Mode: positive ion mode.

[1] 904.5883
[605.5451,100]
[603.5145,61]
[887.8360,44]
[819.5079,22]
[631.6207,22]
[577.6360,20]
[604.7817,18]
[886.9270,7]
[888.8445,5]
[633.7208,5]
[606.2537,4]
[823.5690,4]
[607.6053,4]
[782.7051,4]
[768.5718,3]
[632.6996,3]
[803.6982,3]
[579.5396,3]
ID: Best ion formula, uncertain: C47H87NO13P+. This scan alone may not settle the call. Retention 4834 s.

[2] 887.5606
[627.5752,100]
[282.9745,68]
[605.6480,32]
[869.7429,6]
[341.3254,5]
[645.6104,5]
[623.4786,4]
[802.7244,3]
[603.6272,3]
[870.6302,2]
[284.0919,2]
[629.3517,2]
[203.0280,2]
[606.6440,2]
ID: Best ion formula, uncertain: C47H84O13P+. This scan alone may not settle the call. Retention 4833 s.

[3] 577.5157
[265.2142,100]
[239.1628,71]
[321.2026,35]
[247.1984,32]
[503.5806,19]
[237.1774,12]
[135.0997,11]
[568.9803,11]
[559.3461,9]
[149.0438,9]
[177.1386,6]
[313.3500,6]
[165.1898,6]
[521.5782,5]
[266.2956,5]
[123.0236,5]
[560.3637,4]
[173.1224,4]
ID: Best ion formula, uncertain: C37H69O4+. Confidence 0.83. Retention 4854 s.
Peak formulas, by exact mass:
239.1628 C14H23O3+
265.2142 C17H29O2+

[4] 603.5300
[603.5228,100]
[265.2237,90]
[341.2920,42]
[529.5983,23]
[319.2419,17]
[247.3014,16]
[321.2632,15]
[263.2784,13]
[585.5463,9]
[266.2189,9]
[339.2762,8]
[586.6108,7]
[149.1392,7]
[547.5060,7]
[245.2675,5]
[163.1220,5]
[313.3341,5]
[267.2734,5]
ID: Fragments with one fitting formula: 163.1220 C10H15N2+, 149.1392 C5H17N4O+. Retention 4825 s.

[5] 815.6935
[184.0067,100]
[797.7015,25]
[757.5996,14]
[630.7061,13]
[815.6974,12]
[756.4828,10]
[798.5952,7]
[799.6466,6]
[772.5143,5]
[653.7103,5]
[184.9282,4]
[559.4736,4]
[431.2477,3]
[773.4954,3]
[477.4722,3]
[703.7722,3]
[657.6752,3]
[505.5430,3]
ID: Best ion formula, uncertain: C47H96N2O6P+. This scan alone may not settle the call. Retention 4816 s.

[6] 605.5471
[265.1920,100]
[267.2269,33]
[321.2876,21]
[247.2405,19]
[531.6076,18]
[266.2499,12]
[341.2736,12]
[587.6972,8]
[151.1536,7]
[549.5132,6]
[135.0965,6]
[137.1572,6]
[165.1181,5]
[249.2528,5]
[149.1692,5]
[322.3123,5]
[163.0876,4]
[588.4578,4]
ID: The ion is C39H73O4+. This scan alone may not settle the call. Retention 4852 s.

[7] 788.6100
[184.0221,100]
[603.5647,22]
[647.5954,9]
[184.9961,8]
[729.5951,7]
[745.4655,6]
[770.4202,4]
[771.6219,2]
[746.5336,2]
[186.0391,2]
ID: Best ion formula, uncertain: C44H87NO8P+. This scan alone may not settle the call. Retention 4823 s.

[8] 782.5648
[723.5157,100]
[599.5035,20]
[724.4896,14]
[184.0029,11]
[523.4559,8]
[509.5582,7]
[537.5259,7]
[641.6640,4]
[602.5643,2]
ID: A weak lead: PC 34:1, C42H82NO8P, [M+Na]+. This scan alone may not settle the call. Confidence 0.50. Retention 4839 s.

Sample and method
Organism: Homo sapiens
Acquired on: LTQ Orbitrap Velos
Preparation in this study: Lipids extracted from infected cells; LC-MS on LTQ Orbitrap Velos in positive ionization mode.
Time: 60 h post-infection
Method: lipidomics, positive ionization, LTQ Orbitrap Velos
Strain: 2B4
Treatment: icSARS-CoV delta ORF6 mutant infection
Material: cells
Dose: MOI 5
Project: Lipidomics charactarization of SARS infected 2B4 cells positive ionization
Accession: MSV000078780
